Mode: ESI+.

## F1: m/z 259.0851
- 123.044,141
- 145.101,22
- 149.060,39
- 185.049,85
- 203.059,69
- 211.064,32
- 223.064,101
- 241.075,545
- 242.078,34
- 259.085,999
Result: Reads as metal adduct ion. Elutes at 3.7 min.

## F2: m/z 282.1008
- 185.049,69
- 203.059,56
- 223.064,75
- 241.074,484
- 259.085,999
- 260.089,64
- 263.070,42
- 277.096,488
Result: Reads as metal adduct ion. Elutes at 3.7 min.

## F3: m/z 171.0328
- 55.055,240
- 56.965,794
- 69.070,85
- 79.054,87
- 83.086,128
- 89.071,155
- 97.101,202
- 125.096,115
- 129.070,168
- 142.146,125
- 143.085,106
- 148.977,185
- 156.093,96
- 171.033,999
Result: By mass alone: 79.054 C6H7+, 55.055 C4H7+. Elutes at 3.7 min.

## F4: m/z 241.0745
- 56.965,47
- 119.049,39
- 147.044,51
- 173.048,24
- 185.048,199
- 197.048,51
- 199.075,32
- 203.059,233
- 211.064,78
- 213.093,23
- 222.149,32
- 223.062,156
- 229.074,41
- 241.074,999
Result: Precursor loses CH2O to 211.064. Elutes at 3.7 min.

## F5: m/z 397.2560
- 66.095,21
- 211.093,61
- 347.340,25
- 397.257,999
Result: Best ion formula, uncertain: C20H38NaO6+. A better scan would help confirm this. Elutes at 3.7 min.

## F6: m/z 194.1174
- 56.965,71
- 58.066,237 "C3H8N+"
- 79.054,54 "C6H7+"
- 81.070,71 "C6H9+"
- 84.959,55
- 93.070,73 "C7H9+"
- 133.101,73 "C10H13+"
- 135.044,659 "C8H7O2+"
- 147.117,97
- 153.054,55
- 171.033,74
- 175.111,74
- 189.043,76
- 194.117,999 "precursor"
Result: C11H16NO2+; most likely C11H15NO2 as [M+H]+. No structure assigned. Elutes at 3.7 min.
Possible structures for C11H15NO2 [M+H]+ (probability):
  1,3-Benzodioxolylbutanamine, CCC(N)Cc1ccc2c(c1)OCO2: 0.04
  Butyl 4-aminobenzoate, CCCCOC(=O)c1ccc(N)cc1: 0.03
  CNC(C)Cc1cccc(C(=O)O)c1 (in silico): 0.03
  none of these: 0.90

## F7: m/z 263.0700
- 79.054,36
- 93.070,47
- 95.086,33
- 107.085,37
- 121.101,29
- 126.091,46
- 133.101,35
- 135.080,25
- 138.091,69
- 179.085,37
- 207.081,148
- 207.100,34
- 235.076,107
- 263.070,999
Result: Best ion formula, uncertain: C17H11O3+. A better scan would help confirm this. Elutes at 3.7 min.

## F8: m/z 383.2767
- 57.033,5 "C3H5O+"
- 144.035,7
- 241.075,10
- 243.090,9
- 365.194,27
- 365.266,54 "C20H38NaO4+"
- 383.277,999 "precursor"
Result: Best ion formula, uncertain: C20H40NaO5+. A better scan would help confirm this. Elutes at 3.7 min.

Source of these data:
Instrument: Q Exactive
Run type: pooled QC
Method: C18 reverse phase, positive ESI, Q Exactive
Data set: SD Zoo - Rhino fecal samples 2019
MassIVE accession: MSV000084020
